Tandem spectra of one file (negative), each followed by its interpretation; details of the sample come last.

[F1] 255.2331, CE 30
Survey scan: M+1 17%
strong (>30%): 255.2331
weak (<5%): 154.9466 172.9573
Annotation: Best ion formula, uncertain: C16H31O2-. Elutes at 21.7 min.

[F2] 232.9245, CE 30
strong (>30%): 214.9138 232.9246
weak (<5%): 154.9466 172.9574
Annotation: Reads as inorganic or metal-containing ion. Estimated probability 0.80. Elutes at 21.7 min.

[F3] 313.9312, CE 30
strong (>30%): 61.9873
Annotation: Reads as inorganic or metal-containing ion. Estimated probability 0.80. Elutes at 21.7 min.

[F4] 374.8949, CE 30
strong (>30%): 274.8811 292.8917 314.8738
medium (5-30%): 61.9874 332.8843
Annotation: Reads as inorganic or metal-containing ion. Estimated probability 0.80. Elutes at 21.7 min.

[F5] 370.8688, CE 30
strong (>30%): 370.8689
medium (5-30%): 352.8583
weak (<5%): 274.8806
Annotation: Reads as inorganic or metal-containing ion. A better scan would help confirm this. Estimated probability 0.78. Elutes at 21.7 min.

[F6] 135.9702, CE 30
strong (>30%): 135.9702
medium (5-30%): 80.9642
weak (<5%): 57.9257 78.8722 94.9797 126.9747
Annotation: Reads as inorganic or metal-containing ion. Estimated probability 0.65. Elutes at 21.7 min.

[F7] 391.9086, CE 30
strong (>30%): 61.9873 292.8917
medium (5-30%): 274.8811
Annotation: Reads as inorganic or metal-containing ion. Estimated probability 0.80. Elutes at 21.8 min.

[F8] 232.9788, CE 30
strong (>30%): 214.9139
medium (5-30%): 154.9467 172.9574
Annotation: Reads as inorganic or metal-containing ion. Estimated probability 0.80. The spectrum may be mixed. Elutes at 21.8 min.

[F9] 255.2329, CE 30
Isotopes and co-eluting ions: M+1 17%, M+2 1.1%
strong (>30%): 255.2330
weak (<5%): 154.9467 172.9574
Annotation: Best ion formula, uncertain: C16H31O2-. Elutes at 21.8 min.

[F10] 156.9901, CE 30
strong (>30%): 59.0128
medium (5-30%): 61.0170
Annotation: Precursor loses H3PO4 to 59.0128. The spectrum may be mixed. Elutes at 21.8 min.

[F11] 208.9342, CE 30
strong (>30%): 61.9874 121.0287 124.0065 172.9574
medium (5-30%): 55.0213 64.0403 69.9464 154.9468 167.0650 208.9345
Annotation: Reads as metal adduct ion. Estimated probability 0.69. Elutes at 21.8 min.

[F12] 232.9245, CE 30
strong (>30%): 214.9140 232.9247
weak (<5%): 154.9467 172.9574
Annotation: Reads as inorganic or metal-containing ion. Estimated probability 0.80. Elutes at 21.8 min.

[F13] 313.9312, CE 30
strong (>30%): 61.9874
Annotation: Reads as inorganic or metal-containing ion. Estimated probability 0.80. Elutes at 21.8 min.

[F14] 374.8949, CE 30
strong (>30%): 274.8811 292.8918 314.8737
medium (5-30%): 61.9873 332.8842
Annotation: Reads as inorganic or metal-containing ion. Estimated probability 0.80. Elutes at 21.8 min.

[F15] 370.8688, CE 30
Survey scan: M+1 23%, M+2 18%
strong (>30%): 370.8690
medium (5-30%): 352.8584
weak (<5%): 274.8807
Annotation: Reads as inorganic or metal-containing ion. A better scan would help confirm this. Estimated probability 0.78. Elutes at 21.8 min.

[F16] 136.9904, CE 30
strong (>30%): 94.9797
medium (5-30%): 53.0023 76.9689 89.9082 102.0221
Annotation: Reads as inorganic or metal-containing ion. Estimated probability 0.65. Elutes at 21.8 min.

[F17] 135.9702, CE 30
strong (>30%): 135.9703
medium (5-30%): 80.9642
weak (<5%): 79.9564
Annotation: Ion C2H2NO4S-, likely [M-H]- of C2H3NO4S; structure open. Estimated probability 0.83. Elutes at 21.8 min.
Peak assignments: m/z 80.9642 HO3S-; m/z 135.9703 C2H2NO4S- precursor

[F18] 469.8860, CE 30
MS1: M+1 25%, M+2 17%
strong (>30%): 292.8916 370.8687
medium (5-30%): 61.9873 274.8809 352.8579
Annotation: Reads as inorganic or metal-containing ion. Estimated probability 0.80. Elutes at 21.8 min.

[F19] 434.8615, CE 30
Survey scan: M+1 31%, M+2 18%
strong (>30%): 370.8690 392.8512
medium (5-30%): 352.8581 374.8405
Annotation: Reads as inorganic or metal-containing ion. Estimated probability 0.80. Elutes at 21.8 min.

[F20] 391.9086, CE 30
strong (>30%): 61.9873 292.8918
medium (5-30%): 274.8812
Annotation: Reads as inorganic or metal-containing ion. Estimated probability 0.80. Elutes at 21.8 min.

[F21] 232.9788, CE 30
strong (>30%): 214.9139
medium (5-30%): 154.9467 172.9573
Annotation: Reads as inorganic or metal-containing ion. Estimated probability 0.80. The spectrum may be mixed. Elutes at 21.8 min.

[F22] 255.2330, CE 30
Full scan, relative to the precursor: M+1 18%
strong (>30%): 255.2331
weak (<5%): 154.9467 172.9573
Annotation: Best ion formula, uncertain: C16H31O2-. Elutes at 21.8 min.

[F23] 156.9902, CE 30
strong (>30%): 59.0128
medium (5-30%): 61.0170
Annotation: Precursor loses H3PO4 to 59.0128. The spectrum may be mixed. Elutes at 21.8 min.

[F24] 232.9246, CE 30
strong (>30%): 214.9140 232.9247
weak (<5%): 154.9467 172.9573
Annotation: Reads as inorganic or metal-containing ion. Estimated probability 0.80. Elutes at 21.8 min.

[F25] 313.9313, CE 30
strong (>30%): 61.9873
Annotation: Reads as inorganic or metal-containing ion. Estimated probability 0.80. Elutes at 21.8 min.

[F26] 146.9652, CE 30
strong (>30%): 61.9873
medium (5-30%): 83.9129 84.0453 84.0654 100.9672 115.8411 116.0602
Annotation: Reads as inorganic or metal-containing ion. Estimated probability 0.65. Elutes at 21.9 min.

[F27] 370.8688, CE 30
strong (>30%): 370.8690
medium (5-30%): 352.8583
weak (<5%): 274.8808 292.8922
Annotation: Reads as inorganic or metal-containing ion. A better scan would help confirm this. Estimated probability 0.78. Elutes at 21.9 min.

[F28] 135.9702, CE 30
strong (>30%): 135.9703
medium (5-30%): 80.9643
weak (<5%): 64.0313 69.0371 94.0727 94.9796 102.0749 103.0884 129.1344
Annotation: Best ion formula, uncertain: C2H2NO4S-. A better scan would help confirm this. Elutes at 21.9 min.

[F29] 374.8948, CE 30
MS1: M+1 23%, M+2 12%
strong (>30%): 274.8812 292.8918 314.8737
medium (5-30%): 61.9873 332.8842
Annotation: Reads as inorganic or metal-containing ion. Estimated probability 0.80. Elutes at 21.9 min.

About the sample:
Species: Mus musculus
Mass spectrometer: Thermo Q Exactive HF-X Orbitrap
This injection: extract: acetonitrile/methanol/water 4/4/2; method: HILIC negative mode; genotype: hepatic Pptc7 knockout; material: Liver; treatment: fasting 18 h
Data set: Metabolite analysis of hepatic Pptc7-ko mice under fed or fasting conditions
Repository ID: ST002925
